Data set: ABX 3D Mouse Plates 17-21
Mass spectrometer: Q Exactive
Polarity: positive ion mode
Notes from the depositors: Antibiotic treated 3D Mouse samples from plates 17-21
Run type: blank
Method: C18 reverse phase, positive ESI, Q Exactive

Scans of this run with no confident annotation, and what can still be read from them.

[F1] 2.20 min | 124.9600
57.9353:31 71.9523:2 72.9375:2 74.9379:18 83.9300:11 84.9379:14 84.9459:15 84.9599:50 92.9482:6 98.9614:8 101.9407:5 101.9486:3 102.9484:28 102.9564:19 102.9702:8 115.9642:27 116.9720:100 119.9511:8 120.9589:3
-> Likely inorganic or metal-containing ion.

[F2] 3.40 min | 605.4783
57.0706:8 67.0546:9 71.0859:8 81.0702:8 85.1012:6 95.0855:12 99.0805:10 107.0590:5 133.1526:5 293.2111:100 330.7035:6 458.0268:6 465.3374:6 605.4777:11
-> Ion formula probably C37H65O6+.
Assigned peaks: m/z 605.4777 C37H65O6+ precursor; m/z 293.2111 C18H29O3+; m/z 99.0805 C6H11O+; m/z 95.0855 C7H11+; m/z 85.1012 C6H13+; m/z 81.0702 C6H9+; m/z 71.0859 C5H11+; m/z 67.0546 C5H7+; m/z 57.0706 C4H9+

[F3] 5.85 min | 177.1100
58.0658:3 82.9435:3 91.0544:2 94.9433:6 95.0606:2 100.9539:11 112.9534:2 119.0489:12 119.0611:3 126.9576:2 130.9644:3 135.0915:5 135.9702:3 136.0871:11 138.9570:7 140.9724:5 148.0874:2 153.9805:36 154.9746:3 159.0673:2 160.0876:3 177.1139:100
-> Formula: undetermined. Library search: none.

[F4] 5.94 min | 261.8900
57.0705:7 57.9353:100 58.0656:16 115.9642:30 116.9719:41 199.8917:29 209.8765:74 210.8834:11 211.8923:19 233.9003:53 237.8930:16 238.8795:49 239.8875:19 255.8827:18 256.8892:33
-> Likely inorganic or metal-containing ion.

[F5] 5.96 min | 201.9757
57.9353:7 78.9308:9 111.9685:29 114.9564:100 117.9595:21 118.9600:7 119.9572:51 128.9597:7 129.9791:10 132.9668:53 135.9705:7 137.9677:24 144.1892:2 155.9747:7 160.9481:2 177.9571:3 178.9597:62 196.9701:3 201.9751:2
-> Likely inorganic or metal-containing ion.

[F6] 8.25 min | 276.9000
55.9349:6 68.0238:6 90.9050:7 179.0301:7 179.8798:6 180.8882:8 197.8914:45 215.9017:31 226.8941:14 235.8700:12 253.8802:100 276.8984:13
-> Likely inorganic or metal-containing ion.

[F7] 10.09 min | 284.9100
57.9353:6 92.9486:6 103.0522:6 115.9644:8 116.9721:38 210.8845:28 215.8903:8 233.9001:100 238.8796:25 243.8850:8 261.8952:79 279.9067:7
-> Likely inorganic or metal-containing ion.

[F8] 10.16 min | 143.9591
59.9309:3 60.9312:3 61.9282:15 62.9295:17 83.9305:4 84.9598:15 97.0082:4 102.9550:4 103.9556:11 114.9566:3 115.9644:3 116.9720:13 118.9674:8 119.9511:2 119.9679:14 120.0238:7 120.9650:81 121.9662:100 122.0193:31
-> Likely inorganic or metal-containing ion.

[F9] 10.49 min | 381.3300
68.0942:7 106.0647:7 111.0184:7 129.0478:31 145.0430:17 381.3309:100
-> Formula: undetermined. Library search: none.

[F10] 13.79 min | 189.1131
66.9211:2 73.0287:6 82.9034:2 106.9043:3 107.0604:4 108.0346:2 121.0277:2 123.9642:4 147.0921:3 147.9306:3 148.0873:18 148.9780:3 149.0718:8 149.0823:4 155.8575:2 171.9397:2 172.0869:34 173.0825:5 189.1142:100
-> Ion formula C10H13N4+; adduct and structure open. A better scan would help confirm this.
Assigned peaks: m/z 189.1142 C10H13N4+ precursor; m/z 173.0825 C9H9N4+ loss of CH4; m/z 172.0869 C10H10N3+ loss of NH3; m/z 149.0823 C7H9N4+ loss of C3H4; m/z 148.0873 C8H10N3+ loss of C2H3N; m/z 147.0921 C9H11N2+ loss of CH2N2; m/z 107.0604 C6H7N2+ loss of C4H6N2

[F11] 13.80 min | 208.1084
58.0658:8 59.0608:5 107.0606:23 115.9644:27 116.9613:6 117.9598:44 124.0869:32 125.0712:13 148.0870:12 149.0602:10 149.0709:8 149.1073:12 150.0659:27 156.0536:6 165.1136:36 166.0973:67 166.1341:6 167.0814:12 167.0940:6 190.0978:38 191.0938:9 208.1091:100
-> Ion formula probably C10H14N3O2+.
Assigned peaks: m/z 208.1091 C10H14N3O2+ precursor; m/z 190.0978 C10H12N3O+ loss of H2O; m/z 167.0814 C8H11N2O2+ loss of C2H3N; m/z 166.0973 C8H12N3O+ loss of C2H2O; m/z 150.0659 C7H8N3O+ loss of C3H6O; m/z 149.1073 C9H13N2+ loss of CHNO2; m/z 149.0709 C8H9N2O+ loss of C2H5NO; m/z 149.0602 C9H9O2+ loss of CH5N3; m/z 148.0870 C8H10N3+ loss of C2H4O2; m/z 125.0712 C6H9N2O+ loss of C4H5NO; m/z 124.0869 C6H10N3+ loss of C4H4O2; m/z 107.0606 C6H7N2+; m/z 59.0608 C2H7N2+; m/z 58.0658 C3H8N+
Chance of each structure for C10H13N3O2 [M+H]+: N-(3-acetamido-5-aminophenyl)acetamide, CC(=O)Nc1cc(N)cc(NC(C)=O)c1: 0.10; N-(3-acetamido-4-aminophenyl)acetamide, CC(=O)Nc1ccc(N)c(NC(C)=O)c1: 0.05; N-(4-acetamido-3-aminophenyl)acetamide, CC(=O)Nc1ccc(NC(C)=O)c(N)c1: 0.03; something else: 0.82

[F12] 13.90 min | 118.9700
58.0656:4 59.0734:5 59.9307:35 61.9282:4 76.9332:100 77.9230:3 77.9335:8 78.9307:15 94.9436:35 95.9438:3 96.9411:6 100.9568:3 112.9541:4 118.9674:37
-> Likely inorganic or metal-containing ion.

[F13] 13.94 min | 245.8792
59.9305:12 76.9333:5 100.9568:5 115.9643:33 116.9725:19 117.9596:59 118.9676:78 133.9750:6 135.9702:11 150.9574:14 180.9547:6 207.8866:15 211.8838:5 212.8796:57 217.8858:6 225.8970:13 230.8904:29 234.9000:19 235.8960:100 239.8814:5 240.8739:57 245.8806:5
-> Likely inorganic or metal-containing ion.

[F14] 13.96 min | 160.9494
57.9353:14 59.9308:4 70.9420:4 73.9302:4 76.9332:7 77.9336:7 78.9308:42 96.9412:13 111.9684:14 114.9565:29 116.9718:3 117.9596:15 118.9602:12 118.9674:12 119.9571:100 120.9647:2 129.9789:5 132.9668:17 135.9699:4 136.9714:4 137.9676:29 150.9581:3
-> Likely inorganic or metal-containing ion.

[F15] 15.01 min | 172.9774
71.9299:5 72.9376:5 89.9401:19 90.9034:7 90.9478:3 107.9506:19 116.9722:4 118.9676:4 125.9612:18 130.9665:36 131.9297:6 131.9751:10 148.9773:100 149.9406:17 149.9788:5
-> Likely inorganic or metal-containing ion.
